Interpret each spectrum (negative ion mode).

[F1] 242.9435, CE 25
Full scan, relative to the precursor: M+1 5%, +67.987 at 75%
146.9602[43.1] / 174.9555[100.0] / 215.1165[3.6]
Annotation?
Reads as inorganic or metal-containing ion. This scan alone may not settle the call. Estimated probability 0.78. Observed at 22.7 min.

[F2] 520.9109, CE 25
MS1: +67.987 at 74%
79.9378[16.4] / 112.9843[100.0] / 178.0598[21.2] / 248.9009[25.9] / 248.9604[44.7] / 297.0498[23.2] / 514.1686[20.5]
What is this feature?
Reads as inorganic or metal-containing ion. This scan alone may not settle the call. Estimated probability 0.78. Observed at 22.7 min.

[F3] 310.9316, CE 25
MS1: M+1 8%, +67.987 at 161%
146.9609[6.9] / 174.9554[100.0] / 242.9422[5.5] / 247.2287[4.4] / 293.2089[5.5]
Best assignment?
Reads as inorganic or metal-containing ion. Estimated probability 0.80. Observed at 22.7 min.

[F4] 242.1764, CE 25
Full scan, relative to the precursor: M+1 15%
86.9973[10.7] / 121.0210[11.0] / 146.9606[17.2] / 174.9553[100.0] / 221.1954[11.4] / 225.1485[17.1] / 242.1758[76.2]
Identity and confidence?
Ion formula probably C13H24NO3-. This spectrum alone may not be enough to confirm it. Much of the strong signal is not assigned to this ion. Observed at 22.7 min.

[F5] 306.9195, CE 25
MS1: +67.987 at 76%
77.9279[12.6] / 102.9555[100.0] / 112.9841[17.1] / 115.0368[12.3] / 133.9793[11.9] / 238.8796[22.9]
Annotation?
Reads as inorganic or metal-containing ion. This scan alone may not settle the call. Estimated probability 0.78. Observed at 22.7 min.

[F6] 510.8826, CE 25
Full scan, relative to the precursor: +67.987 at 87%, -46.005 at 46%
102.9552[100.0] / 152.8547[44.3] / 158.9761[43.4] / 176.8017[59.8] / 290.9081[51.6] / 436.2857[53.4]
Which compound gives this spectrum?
Reads as inorganic or metal-containing ion. Estimated probability 0.65. Observed at 22.7 min.

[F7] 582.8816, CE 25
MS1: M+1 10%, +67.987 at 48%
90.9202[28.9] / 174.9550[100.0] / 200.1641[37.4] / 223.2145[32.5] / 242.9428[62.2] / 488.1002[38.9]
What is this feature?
Reads as inorganic or metal-containing ion. This scan alone may not settle the call. Estimated probability 0.78. Observed at 22.7 min.

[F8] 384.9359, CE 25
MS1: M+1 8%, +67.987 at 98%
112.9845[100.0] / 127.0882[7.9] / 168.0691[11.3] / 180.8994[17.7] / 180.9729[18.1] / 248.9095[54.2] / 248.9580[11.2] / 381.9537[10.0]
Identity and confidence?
Reads as salt cluster ion (C6O6F9Na2-). Estimated probability 0.94. Observed at 22.7 min.

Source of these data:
Species: Homo sapiens
Instrument: Thermo Q Exactive Orbitrap
Study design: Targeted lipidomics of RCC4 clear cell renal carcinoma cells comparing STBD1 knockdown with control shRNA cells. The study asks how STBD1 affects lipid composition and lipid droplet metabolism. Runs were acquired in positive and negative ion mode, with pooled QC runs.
Sample metadata: medium: DMEM with 10% fetal bovine serum; method: negative ion mode; genotype: STBD1 knockdown (shSTBD1); strain: RCC4; material: renal cancer cells; extract: methanol-chloroform lipid extraction
Title: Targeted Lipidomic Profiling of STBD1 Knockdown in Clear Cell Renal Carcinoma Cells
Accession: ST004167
